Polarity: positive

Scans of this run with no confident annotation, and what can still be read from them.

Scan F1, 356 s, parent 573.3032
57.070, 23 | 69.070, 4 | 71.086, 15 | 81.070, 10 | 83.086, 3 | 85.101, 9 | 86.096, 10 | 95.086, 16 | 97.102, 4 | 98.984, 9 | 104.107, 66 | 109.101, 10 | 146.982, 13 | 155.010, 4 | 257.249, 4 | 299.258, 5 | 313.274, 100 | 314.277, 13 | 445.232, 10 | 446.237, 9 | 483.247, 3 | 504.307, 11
Low-mass fragments fit 109.101 C8H13+, 104.107 C5H14NO+, 95.086 C7H11+, 86.096 C5H12N+, 85.101 C6H13+, 81.070 C6H9+, 71.086 C5H11+, 57.070 C4H9+. No confident formula. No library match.

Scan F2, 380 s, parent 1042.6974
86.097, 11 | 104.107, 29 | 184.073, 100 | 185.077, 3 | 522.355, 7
Low-mass fragments fit 104.107 C5H14NO+, 86.097 C5H12N+. No confident formula. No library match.

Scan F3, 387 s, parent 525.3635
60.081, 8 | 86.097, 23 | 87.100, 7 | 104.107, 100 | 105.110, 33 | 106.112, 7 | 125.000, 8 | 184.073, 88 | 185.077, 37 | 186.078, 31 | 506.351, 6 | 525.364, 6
Low-mass fragments fit 104.107 C5H14NO+, 86.097 C5H12N+, 60.081 C3H10N+. No confident formula. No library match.

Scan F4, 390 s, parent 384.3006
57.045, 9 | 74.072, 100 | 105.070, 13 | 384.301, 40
Tentative formulas, best first: C24H38N3O+ (85% of fragment height). Top candidate: [M+H]+ of C24H37N3O. If C24H38N3O+: assigned ions: 105.070 C8H9+, 57.045 C2H5N2+. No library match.

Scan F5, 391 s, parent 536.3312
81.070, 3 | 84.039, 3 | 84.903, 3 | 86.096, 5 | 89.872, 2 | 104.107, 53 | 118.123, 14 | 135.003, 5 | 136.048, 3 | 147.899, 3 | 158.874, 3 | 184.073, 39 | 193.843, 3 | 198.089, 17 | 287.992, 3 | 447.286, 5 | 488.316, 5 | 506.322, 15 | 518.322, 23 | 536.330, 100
Precursor loses H2O to 518.322, CH2O to 506.322. Low-mass fragments fit 118.123 C6H16NO+, 104.107 C5H14NO+, 86.096 C5H12N+, 81.070 C6H9+. Tentative formulas, best first: C28H46N3O7+ (70% of fragment height). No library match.

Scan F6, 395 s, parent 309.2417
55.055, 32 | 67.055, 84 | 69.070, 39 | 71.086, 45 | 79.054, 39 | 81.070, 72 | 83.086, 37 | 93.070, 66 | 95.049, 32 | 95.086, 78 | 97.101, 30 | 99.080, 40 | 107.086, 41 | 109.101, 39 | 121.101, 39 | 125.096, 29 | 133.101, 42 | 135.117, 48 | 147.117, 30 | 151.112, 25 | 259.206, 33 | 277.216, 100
Tentatively the lipid FA 18:3;O methyl ester (C19H32O3, [M+H]+).
Assigned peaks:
- 55.055 = C4H7+
- 67.055 = C5H7+
- 69.070 = C5H9+
- 71.086 = C5H11+
- 79.054 = C6H7+
- 81.070 = C6H9+
- 83.086 = C6H11+
- 93.070 = C7H9+
- 95.049 = C6H7O+
- 95.086 = C7H11+
- 97.101 = C7H13+
- 99.080 = C6H11O+
- 107.086 = C8H11+
- 109.101 = C8H13+
- 121.101 = C9H13+
- 125.096 = C8H13O+
- 133.101 = C10H13+
- 135.117 = C10H15+
- 147.117 = C11H15+
- 151.112 = C10H15O+
- 259.206 = C18H27O+ (loss of CH6O2)
- 277.216 = C18H29O2+ (loss of CH4O)

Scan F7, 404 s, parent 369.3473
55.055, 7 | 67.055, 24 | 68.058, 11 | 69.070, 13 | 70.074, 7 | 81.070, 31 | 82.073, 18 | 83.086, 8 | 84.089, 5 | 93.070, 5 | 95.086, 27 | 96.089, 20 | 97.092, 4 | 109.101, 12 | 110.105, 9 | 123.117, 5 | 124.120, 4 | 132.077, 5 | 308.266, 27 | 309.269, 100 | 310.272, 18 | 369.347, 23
Low-mass fragments fit 109.101 C8H13+, 95.086 C7H11+, 83.086 C6H11+, 81.070 C6H9+, 69.070 C5H9+, 67.055 C5H7+, 55.055 C4H7+. No confident formula. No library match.

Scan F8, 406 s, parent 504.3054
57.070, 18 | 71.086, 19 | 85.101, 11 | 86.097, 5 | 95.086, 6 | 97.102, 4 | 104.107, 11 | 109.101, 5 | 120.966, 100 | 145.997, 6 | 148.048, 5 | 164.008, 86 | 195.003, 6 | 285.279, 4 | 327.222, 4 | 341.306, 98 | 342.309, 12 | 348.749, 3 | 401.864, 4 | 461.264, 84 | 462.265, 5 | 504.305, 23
Composition C23H48NNaO7P+; not identified further.
Assigned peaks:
- 57.070 = C4H9+
- 71.086 = C5H11+
- 85.101 = C6H13+
- 86.097 = C5H12N+
- 95.086 = C7H11+
- 104.107 = C5H14NO+
- 109.101 = C8H13+
- 145.997 = C2H6NNaO3P+
- 164.008 = C2H8NNaO4P+
- 195.003 = C3H9NaO6P+
- 341.306 = C21H41O3+
- 461.264 = C21H43NaO7P+ (loss of C2H5N)
- 504.305 = C23H48NNaO7P+ precursor
